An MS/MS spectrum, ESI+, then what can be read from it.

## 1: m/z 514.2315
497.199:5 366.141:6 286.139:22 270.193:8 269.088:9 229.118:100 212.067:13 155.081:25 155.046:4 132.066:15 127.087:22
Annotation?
Low-mass fragments fit 132.066 C5H10NO3+, 127.087 C6H11N2O+. No confident formula. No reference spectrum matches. Retention 1.9 min.

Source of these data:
Organism or sample type: Alteromonas
Acquired on: Q Exactive
Medium: iron-free medium
Extract: PPL SPE, acidified to pH 2
Method: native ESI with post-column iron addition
Genotype: wild type
Title: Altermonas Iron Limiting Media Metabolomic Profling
